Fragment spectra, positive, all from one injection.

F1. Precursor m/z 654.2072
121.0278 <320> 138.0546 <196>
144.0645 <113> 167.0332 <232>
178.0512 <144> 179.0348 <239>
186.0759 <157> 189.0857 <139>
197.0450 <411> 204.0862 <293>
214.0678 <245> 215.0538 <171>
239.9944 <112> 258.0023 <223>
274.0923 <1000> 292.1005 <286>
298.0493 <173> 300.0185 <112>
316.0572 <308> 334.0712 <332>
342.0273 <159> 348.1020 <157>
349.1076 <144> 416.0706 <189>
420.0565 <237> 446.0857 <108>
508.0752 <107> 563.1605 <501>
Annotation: By mass alone: 144.0645 C6H10NO3+, 138.0546 C7H8NO2+. No formula scored well. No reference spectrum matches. RT = 48 s

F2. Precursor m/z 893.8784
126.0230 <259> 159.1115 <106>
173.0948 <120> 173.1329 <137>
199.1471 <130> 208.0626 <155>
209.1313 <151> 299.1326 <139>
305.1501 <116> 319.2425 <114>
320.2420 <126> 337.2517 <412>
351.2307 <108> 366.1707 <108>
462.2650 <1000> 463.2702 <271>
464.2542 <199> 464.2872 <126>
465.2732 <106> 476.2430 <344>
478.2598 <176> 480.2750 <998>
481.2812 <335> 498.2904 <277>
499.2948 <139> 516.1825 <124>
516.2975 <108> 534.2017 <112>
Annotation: By mass alone: 173.1329 C13H17+. No formula scored well. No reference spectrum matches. RT = 125 s

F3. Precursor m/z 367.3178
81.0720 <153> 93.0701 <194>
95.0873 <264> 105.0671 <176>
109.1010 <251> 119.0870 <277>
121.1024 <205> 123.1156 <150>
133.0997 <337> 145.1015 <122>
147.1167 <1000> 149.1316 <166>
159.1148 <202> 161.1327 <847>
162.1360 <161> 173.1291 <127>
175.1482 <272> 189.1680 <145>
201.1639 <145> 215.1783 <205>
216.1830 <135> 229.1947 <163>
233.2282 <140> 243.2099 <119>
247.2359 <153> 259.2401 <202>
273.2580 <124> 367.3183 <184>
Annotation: By mass alone: 161.1327 C12H17+, 149.1316 C11H17+, 147.1167 C11H15+, 145.1015 C11H13+, 109.1010 C8H13+, 93.0701 C7H9+. No formula scored well. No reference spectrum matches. RT = 405 s

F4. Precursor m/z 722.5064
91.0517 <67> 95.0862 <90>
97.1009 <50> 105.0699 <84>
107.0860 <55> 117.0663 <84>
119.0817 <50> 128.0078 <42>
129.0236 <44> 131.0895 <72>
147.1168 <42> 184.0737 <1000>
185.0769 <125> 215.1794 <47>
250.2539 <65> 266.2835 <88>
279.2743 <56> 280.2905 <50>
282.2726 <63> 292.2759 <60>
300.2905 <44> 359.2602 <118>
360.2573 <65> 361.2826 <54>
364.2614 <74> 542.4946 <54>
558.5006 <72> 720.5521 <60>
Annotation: By mass alone: 107.0860 C8H11+, 105.0699 C8H9+, 97.1009 C7H13+. No formula scored well. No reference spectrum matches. RT = 411 s

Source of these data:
Organism or sample type: Mus musculus
Mass spectrometer: impact
Genotype: ApoE knockout
Material: feces
Project: ApoE-Knockout Mice Hypoxia Antibiotics
